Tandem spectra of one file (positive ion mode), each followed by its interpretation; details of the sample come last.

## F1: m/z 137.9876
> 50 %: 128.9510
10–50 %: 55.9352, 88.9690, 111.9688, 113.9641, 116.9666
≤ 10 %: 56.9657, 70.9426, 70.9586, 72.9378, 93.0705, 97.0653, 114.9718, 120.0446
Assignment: Likely inorganic or metal-containing ion. Estimated probability 0.80. Retention 128 s.

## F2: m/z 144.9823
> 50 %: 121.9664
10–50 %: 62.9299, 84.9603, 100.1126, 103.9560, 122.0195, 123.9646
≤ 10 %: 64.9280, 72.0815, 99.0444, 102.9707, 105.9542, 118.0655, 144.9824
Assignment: Likely inorganic or metal-containing ion. Estimated probability 0.80. Retention 129 s.

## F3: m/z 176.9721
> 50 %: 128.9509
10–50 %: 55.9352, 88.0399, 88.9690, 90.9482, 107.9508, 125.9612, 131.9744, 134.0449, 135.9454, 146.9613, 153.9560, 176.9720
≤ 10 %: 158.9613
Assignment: Likely inorganic or metal-containing ion. Estimated probability 0.80. Retention 130 s.

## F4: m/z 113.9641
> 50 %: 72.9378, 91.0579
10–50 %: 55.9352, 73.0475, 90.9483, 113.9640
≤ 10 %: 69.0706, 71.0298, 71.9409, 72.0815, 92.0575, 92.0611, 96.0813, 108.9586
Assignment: Likely iron adduct ion: FeC2H4NO+. Estimated probability 0.97. Retention 132 s.

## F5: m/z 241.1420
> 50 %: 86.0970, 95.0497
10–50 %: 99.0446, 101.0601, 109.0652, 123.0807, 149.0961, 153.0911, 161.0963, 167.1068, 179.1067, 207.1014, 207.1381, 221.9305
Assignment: Fragments with one fitting formula: 149.0961 C10H13O+, 123.0807 C8H11O+, 109.0652 C7H9O+, 101.0601 C5H9O2+, 99.0446 C5H7O2+, 95.0497 C6H7O+, 86.0970 C5H12N+. Commonly read as 86.0970 (leucine or isoleucine immonium), though other structures fit. Retention 133 s.

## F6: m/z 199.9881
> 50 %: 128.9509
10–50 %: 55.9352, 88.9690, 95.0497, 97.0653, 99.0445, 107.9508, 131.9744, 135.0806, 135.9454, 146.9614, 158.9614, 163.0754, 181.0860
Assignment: Likely inorganic or metal-containing ion. Estimated probability 0.80. Retention 134 s.

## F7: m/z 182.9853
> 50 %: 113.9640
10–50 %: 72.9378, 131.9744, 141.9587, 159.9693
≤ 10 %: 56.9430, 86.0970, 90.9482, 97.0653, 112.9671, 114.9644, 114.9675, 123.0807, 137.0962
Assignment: Likely inorganic or metal-containing ion. Estimated probability 0.80. Retention 136 s.

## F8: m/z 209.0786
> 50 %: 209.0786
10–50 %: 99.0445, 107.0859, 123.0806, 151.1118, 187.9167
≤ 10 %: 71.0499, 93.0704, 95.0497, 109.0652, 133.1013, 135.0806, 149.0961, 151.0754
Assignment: Fragments with one fitting formula: 123.0806 C8H11O+, 109.0652 C7H9O+, 107.0859 C8H11+, 99.0445 C5H7O2+, 95.0497 C6H7O+, 93.0704 C7H9+. Retention 136 s.

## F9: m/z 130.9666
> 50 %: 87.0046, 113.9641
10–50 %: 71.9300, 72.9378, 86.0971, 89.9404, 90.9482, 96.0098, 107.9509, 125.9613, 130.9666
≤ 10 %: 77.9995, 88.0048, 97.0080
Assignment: Likely iron adduct ion: FeC2H5NO2+. Estimated probability 0.97. Retention 137 s.

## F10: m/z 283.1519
> 50 %: 283.1517 [C13H24NaO5+ (precursor)]
10–50 %: 265.1415 [C13H22NaO4+ loss of H2O]
≤ 10 %: 81.0706 [C6H9+], 85.0654 [C5H9O+ loss of C8H15NaO4], 93.0705 [C7H9+ loss of C6H15NaO5], 95.0496 [C6H7O+ loss of C7H17NaO4], 95.0860 [C7H11+ loss of C6H13NaO5], 99.0446 [C5H7O2+ loss of C8H17NaO3], 109.0652 [C7H9O+ loss of C6H15NaO4], 114.0665, 123.0806 [C8H11O+ loss of C5H13NaO4], 189.0913, 247.1328, 266.1451
Assignment: Likely formula C13H24O5 ([M+Na]+, ion C13H24NaO5+). A better scan would help confirm this. Estimated probability 0.83. Retention 140 s.

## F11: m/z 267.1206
> 50 %: 209.1174 [C12H17O3+ loss of H3NaO2], 249.1121, 267.1203 [C12H20NaO5+ (precursor)]
10–50 %: 95.0496 [C6H7O+ loss of C6H13NaO4], 99.0445 [C5H7O2+ loss of C7H13NaO3], 109.0652 [C7H9O+ loss of C5H11NaO4], 123.0805 [C8H11O+ loss of C4H9NaO4], 149.0961 [C10H13O+ loss of C2H7NaO4], 167.1068 [C10H15O2+ loss of C2H5NaO3], 189.1270, 191.1068 [C12H15O2+ loss of H5NaO3], 207.1380, 231.1382, 249.1485
Assignment: Likely formula C12H20O5 ([M+Na]+, ion C12H20NaO5+). Estimated probability 0.86. Retention 141 s.

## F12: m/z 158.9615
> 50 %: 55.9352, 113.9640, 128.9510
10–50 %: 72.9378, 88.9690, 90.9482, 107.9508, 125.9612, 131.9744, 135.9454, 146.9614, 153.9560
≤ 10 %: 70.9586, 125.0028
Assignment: Likely inorganic or metal-containing ion. Estimated probability 0.80. Retention 141 s.

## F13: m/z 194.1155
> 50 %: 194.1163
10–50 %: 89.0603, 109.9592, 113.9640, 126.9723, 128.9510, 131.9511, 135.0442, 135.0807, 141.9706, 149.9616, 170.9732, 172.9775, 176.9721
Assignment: Likely inorganic or metal-containing ion. A better scan would help confirm this. Estimated probability 0.78. Retention 143 s.

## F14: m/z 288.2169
> 50 %: 143.1068 [C8H15O2+ loss of C7H15NO2], 207.1382 [C13H19O2+ loss of C2H11NO2]
10–50 %: 99.0446 [C5H7O2+ loss of C10H23NO2], 101.0602 [C5H9O2+ loss of C10H21NO2], 123.0444 [C7H7O2+ loss of C8H23NO2], 149.0963 [C10H13O+ loss of C5H17NO3], 154.1228 [C9H16NO+ loss of C6H14O3], 167.0702, 169.0861, 209.1176, 209.1538 [C13H21O2+ loss of C2H9NO2], 237.9084, 253.1075, 264.8731
Assignment: Ion formula probably C15H30NO4+. Estimated probability 0.81. Retention 145 s.

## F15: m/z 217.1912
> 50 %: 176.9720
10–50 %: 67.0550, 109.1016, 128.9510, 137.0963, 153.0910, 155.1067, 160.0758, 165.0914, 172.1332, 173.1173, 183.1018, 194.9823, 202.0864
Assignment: Ion formula probably C11H25N2O2+. Another ion of the same compound would help confirm this. Some main peaks are unassigned, so the spectrum may be mixed. Retention 147 s.

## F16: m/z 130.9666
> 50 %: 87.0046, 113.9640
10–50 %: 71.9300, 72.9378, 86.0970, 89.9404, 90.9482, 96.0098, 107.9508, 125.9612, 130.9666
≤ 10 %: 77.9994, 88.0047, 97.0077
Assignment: Likely iron adduct ion: FeC2H5NO2+. Estimated probability 0.97. Retention 148 s.

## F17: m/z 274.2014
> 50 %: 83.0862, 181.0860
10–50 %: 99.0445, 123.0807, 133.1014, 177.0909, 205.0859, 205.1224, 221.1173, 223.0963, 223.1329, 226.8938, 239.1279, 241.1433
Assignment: Ion formula probably C14H28NO4+. A better scan would help confirm this. Some main peaks are unassigned, so the spectrum may be mixed. Retention 150 s.

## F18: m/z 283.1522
> 50 %: 283.1519 [C13H24NaO5+ (precursor)]
10–50 %: 265.1417 [C13H22NaO4+ loss of H2O]
≤ 10 %: 95.0497 [C6H7O+ loss of C7H17NaO4], 95.0860 [C7H11+ loss of C6H13NaO5], 97.0653 [C6H9O+ loss of C7H15NaO4], 99.0446 [C5H7O2+ loss of C8H17NaO3], 99.0809 [C6H11O+ loss of C7H13NaO4], 109.0650 [C7H9O+ loss of C6H15NaO4], 123.0808 [C8H11O+ loss of C5H13NaO4], 127.0755 [C7H11O2+ loss of C6H13NaO3], 153.0911 [C9H13O2+ loss of C4H11NaO3], 161.0961 [C11H13O+ loss of C2H11NaO4], 247.1327, 266.1454
Assignment: Likely formula C13H24O5 ([M+Na]+, ion C13H24NaO5+). A better scan would help confirm this. Estimated probability 0.76. Retention 150 s.

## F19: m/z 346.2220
> 50 %: 107.0496 [C7H7O+], 143.1068 [C8H15O2+]
10–50 %: 86.0972, 99.0448 [C5H7O2+], 101.0605 [C5H9O2+], 107.0861 [C8H11+], 125.0964 [C8H13O+], 149.0967 [C10H13O+ loss of C7H19NO5], 169.0862 [C9H13O3+ loss of C8H19NO3], 183.1021 [C10H15O3+ loss of C7H17NO3], 247.1333 [C15H19O3+ loss of C2H13NO3], 265.1436 [C15H21O4+ loss of C2H11NO2], 267.1590 [C15H23O4+ loss of C2H9NO2], 283.1541 [C15H23O5+ loss of C2H9NO]
Assignment: Ion formula probably C17H32NO6+. A better scan would help confirm this. Estimated probability 0.68. Retention 152 s.

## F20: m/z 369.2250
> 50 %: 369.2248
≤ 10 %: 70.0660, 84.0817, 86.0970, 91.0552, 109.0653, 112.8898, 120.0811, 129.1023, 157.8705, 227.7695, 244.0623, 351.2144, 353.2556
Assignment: Candidate ion formulas, none certain: C16H29N6O4+ (42% of fragment height). Precursor loses H2O to 351.2144. Fragments with one fitting formula: 129.1023 C6H13N2O+, 120.0811 C8H10N+, 109.0653 C7H9O+, 86.0970 C5H12N+. Commonly read as 120.0811 (phenylalanine immonium), 86.0970 (leucine or isoleucine immonium), though other structures fit. Retention 152 s.

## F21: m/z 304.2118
> 50 %: 148.0606, 207.1381 [C13H19O2+ loss of C2H11NO3], 208.8831, 225.1488 [C13H21O3+ loss of C2H9NO2], 226.8936, 253.8806
10–50 %: 88.0398, 99.0445 [C5H7O2+], 101.0602 [C5H9O2+], 130.0501, 149.0963 [C10H13O+ loss of C5H17NO4], 197.8910, 243.1591 [C13H23O4+ loss of C2H7NO], 280.8679
Assignment: Ion formula probably C15H30NO5+. A better scan would help confirm this. Estimated probability 0.80. Retention 152 s.

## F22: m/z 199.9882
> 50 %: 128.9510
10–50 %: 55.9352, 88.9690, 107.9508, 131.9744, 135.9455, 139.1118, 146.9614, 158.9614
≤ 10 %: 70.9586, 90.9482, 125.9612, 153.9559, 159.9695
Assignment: Likely inorganic or metal-containing ion. Estimated probability 0.80. Retention 155 s.

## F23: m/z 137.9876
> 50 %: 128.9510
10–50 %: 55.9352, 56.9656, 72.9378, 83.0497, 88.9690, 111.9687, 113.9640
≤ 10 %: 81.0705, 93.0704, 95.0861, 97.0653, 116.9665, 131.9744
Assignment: Likely inorganic or metal-containing ion. Estimated probability 0.80. Retention 155 s.

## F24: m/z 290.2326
> 50 %: 209.1537 [C13H21O2+ loss of C2H11NO2]
10–50 %: 99.0445 [C5H7O2+ loss of C10H25NO2], 109.1016 [C8H13+ loss of C7H19NO4], 123.0807 [C8H11O+ loss of C7H21NO3], 125.0964 [C8H13O+ loss of C7H19NO3], 127.0756 [C7H11O2+ loss of C8H21NO2], 127.1119 [C8H15O+ loss of C7H17NO3], 133.1013 [C10H13+ loss of C5H19NO4], 151.1118 [C10H15O+ loss of C5H17NO3], 153.0910 [C9H13O2+ loss of C6H19NO2], 173.1326 [C13H17+ loss of C2H15NO4], 191.1429 [C13H19O+ loss of C2H13NO3], 210.1570, 227.1641 [C13H23O3+ loss of C2H9NO]
Assignment: Ion formula probably C15H32NO4+. Estimated probability 0.74. Retention 157 s.

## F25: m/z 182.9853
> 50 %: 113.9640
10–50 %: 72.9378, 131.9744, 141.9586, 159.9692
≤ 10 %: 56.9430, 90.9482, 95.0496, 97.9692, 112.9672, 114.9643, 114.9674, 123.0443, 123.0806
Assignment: Likely inorganic or metal-containing ion. Estimated probability 0.80. Retention 157 s.

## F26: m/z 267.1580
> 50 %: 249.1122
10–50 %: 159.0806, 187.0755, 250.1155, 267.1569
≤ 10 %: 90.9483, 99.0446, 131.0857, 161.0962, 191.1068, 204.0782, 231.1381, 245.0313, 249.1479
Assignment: Fragments with one fitting formula: 161.0962 C11H13O+, 131.0857 C10H11+, 99.0446 C5H7O2+. Retention 159 s.

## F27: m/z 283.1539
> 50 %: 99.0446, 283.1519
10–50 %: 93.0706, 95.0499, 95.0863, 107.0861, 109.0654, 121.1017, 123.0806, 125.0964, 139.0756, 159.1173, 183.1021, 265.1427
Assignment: Precursor loses H2O to 265.1427, C6H10O5 to 121.1017. Fragments with one fitting formula: 159.1173 C12H15+, 139.0756 C8H11O2+, 125.0964 C8H13O+, 123.0806 C8H11O+, 121.1017 C9H13+, 109.0654 C7H9O+, 107.0861 C8H11+, 99.0446 C5H7O2+. Retention 162 s.

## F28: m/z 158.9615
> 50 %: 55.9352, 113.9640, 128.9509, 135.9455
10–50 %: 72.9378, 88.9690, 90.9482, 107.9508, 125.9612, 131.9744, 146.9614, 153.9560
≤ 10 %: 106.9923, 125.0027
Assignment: Likely inorganic or metal-containing ion. Estimated probability 0.80. Retention 163 s.

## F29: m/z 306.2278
> 50 %: 59.0500 [C3H7O+]
10–50 %: 107.0860 [C8H11+ loss of C7H21NO5], 125.0964 [C8H13O+ loss of C7H19NO4], 207.1377 [C13H19O2+ loss of C2H13NO3], 243.1591 [C13H23O4+ loss of C2H9NO]
≤ 10 %: 76.0222, 99.0446 [C5H7O2+], 109.0652 [C7H9O+ loss of C8H23NO4], 123.0807 [C8H11O+ loss of C7H21NO4], 143.1069 [C8H15O2+ loss of C7H17NO3], 146.0270, 149.0962 [C10H13O+ loss of C5H19NO4], 162.0224, 179.0488
Assignment: Likely formula C15H28O5 ([M+NH4]+, ion C15H32NO5+). Estimated probability 0.73. Retention 165 s.

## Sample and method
Source: Homo sapiens
Acquired on: Q Exactive
Study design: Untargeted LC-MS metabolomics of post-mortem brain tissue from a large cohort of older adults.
Material: brain tissue
Data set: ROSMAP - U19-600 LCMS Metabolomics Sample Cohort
